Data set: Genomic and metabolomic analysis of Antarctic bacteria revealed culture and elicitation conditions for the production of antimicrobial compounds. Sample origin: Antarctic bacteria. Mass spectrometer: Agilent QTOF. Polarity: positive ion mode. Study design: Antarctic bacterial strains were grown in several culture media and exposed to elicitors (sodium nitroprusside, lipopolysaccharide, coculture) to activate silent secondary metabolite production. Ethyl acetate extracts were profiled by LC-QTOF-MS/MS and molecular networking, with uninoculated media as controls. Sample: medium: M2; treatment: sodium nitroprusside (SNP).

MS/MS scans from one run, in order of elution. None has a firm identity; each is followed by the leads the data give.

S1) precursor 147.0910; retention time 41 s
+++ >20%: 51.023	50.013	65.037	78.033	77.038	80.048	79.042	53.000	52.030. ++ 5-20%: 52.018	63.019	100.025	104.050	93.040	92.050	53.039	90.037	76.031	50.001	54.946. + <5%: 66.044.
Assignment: Tentatively Dimethylbenzimidazole, Cc1cc2nc[nH]c2cc1C (C9H10N2, [M+H]+).
Annotated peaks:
104.050: C7H6N+ (C2H5N lost)
92.050: C6H6N+ (C3H5N lost)
80.048: C5H6N+ (C4H5N lost)
78.033: C5H4N+ (C4H7N lost)
77.038: C6H5+ (C3H6N2 lost)
65.037: C5H5+ (C4H6N2 lost)
53.039: C4H5+ (C5H6N2 lost)
52.018: C3H2N+ (C6H9N lost)
51.023: C4H3+ (C5H8N2 lost)
Structure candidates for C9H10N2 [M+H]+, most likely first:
0.51 Dimethylbenzimidazole, Cc1cc2nc[nH]c2cc1C
0.06 1,3-Dimethylpyrrolo[1,2-a]pyrazine, Cc1cn2cccc2c(C)n1
0.05 3,4-Dimethylpyrrolo[1,2-a]pyrazine, Cc1ncc2cccn2c1C
0.38 none of these

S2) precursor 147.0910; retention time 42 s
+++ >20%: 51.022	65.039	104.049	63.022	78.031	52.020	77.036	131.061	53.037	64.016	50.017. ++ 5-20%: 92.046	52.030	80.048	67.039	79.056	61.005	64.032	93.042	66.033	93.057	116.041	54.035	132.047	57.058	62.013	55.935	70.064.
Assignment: Tentatively Dimethylbenzimidazole, Cc1cc2nc[nH]c2cc1C (C9H10N2, [M+H]+).
Annotated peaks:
131.061: C8H7N2+ (CH4 lost)
104.049: C7H6N+ (C2H5N lost)
80.048: C5H6N+ (C4H5N lost)
79.056: C6H7+ (C3H4N2 lost)
70.064: C4H8N+ (C5H3N lost)
66.033: C4H4N+ (C5H7N lost)
65.039: C5H5+ (C4H6N2 lost)
64.016: C4H2N+ (C5H9N lost)
63.022: C5H3+ (C4H8N2 lost)
54.035: C3H4N+ (C6H7N lost)
53.037: C4H5+ (C5H6N2 lost)
51.022: C4H3+ (C5H8N2 lost)
Structure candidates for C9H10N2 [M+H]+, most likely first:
0.50 Dimethylbenzimidazole, Cc1cc2nc[nH]c2cc1C
0.06 1,3-Dimethylpyrrolo[1,2-a]pyrazine, Cc1cn2cccc2c(C)n1
0.05 3,4-Dimethylpyrrolo[1,2-a]pyrazine, Cc1ncc2cccn2c1C
0.39 none of these

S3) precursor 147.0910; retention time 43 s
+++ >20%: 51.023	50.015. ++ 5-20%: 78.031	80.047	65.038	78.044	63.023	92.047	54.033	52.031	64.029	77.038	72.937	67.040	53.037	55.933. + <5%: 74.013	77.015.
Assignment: Likely formula C9H10N2 ([M+H]+, ion C9H11N2+).
Annotated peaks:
77.038: C6H5+ (C3H6N2 lost)
65.038: C5H5+ (C4H6N2 lost)
63.023: C5H3+ (C4H8N2 lost)
54.033: C3H4N+ (C6H7N lost)
53.037: C4H5+ (C5H6N2 lost)
51.023: C4H3+ (C5H8N2 lost)
Structure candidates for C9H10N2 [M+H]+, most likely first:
0.50 Dimethylbenzimidazole, Cc1cc2nc[nH]c2cc1C
0.06 1,3-Dimethylpyrrolo[1,2-a]pyrazine, Cc1cn2cccc2c(C)n1
0.05 3,4-Dimethylpyrrolo[1,2-a]pyrazine, Cc1ncc2cccn2c1C
0.39 none of these

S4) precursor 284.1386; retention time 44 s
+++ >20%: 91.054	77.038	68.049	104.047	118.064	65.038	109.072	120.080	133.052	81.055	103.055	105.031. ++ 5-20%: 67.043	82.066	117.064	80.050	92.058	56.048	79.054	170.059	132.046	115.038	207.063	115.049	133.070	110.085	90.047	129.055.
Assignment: Likely formula C16H17N3O2 ([M+H]+, ion C16H18N3O2+).
Annotated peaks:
170.059: C11H8NO+
120.080: C8H10N+
118.064: C8H8N+
115.049: C4H7N2O2+
103.055: C8H7+
91.054: C7H7+
82.066: C5H8N+
80.050: C5H6N+
79.054: C6H7+
77.038: C6H5+
68.049: C4H6N+
65.038: C5H5+

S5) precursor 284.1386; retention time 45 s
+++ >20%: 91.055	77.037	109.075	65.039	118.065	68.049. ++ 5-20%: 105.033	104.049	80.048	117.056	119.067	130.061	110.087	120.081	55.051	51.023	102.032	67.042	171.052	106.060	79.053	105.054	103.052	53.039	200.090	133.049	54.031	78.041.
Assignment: Likely formula C16H17N3O2 ([M+H]+, ion C16H18N3O2+).
Annotated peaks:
130.061: C4H8N3O2+
120.081: C8H10N+
118.065: C8H8N+
109.075: C6H9N2+
105.033: C7H5O+
104.049: C7H6N+
102.032: C7H4N+
91.055: C7H7+
80.048: C5H6N+
79.053: C6H7+
77.037: C6H5+
68.049: C4H6N+
65.039: C5H5+
53.039: C4H5+
51.023: C4H3+

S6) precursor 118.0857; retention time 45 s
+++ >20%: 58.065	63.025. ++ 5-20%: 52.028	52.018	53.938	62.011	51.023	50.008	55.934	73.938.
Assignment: Composition C5H12NO2+; not identified further. Likely class: Carboxylic acids and derivatives. A better scan would help confirm this.
Annotated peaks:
58.065: C3H8N+ (C2H4O2 lost)
52.018: C3H2N+ (C2H10O2 lost)
51.023: C4H3+ (CH9NO2 lost)

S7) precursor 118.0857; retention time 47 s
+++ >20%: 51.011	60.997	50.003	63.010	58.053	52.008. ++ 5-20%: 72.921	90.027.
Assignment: Ion formula probably C5H12NO2+.

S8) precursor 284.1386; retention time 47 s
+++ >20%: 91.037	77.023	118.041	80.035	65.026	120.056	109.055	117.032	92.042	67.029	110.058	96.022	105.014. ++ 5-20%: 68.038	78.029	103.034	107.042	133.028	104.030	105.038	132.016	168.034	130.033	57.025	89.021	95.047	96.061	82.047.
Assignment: Likely formula C16H17N3O2 ([M+H]+, ion C16H18N3O2+). A better scan would help confirm this.
Annotated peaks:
133.028: C8H5O2+
117.032: C8H5O+
67.029: C3H3N2+

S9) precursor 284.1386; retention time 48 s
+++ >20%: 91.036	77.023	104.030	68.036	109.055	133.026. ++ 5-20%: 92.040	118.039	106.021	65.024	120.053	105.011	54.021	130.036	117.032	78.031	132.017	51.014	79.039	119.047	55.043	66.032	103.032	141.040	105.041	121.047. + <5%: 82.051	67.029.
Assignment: Likely formula C16H17N3O2 ([M+H]+, ion C16H18N3O2+). A better scan would help confirm this.
Annotated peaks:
118.039: C6H4N3+

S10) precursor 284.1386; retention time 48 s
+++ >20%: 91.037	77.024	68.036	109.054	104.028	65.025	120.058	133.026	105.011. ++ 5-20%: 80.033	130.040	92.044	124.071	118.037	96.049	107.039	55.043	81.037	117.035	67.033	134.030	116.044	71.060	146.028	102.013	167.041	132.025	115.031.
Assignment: Composition C16H18N3O2+; not identified further. A better scan would help confirm this. Much of the strong signal is not assigned to this ion.

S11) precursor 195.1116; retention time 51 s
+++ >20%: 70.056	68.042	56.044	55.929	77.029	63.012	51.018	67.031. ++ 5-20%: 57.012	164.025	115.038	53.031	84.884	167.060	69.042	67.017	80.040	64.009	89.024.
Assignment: Composition C10H15N2O2+; not identified further. A better scan would help confirm this. Much of the strong signal is not assigned to this ion.

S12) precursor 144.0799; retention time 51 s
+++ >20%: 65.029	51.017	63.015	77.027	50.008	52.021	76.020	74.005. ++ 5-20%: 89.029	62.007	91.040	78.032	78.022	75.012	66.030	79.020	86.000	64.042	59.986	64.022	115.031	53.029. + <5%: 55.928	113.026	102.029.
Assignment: Composition C10H10N+; not identified further. A better scan would help confirm this. Much of the strong signal is not assigned to this ion.

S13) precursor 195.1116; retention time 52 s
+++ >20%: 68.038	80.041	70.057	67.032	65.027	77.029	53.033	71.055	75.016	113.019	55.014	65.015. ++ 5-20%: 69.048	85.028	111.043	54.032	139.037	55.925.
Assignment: Ion formula probably C10H15N2O2+. A better scan would help confirm this. Much of the strong signal is not assigned to this ion.

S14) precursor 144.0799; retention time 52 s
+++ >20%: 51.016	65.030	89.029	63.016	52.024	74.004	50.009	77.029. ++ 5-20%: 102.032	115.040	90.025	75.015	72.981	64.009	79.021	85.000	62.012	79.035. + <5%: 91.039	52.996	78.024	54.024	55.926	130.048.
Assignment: Composition C10H10N+; not identified further. A better scan would help confirm this. Much of the strong signal is not assigned to this ion.

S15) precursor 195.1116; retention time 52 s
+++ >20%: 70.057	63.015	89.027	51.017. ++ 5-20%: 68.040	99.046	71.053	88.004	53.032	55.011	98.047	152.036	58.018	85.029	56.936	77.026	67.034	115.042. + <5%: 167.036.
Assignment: Ion formula probably C10H15N2O2+. A better scan would help confirm this. Much of the strong signal is not assigned to this ion.

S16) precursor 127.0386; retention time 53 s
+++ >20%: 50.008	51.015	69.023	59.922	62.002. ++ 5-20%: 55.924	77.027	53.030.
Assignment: Ion formula probably C6H7O3+. A better scan would help confirm this. Much of the strong signal is not assigned to this ion.

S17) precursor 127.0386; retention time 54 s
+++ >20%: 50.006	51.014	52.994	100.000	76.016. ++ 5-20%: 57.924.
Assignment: Ion formula probably C6H7O3+. A better scan would help confirm this. Much of the strong signal is not assigned to this ion.

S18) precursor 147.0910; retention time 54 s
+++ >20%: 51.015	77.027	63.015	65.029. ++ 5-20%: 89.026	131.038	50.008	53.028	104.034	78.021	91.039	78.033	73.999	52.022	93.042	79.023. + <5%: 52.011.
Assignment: Composition C9H11N2+; not identified further. A better scan would help confirm this. Much of the strong signal is not assigned to this ion.

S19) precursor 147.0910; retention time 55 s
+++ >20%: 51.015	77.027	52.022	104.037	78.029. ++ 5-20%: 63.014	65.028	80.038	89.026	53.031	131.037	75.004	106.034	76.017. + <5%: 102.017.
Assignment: Ion formula probably C9H11N2+. Much of the strong signal is not assigned to this ion.
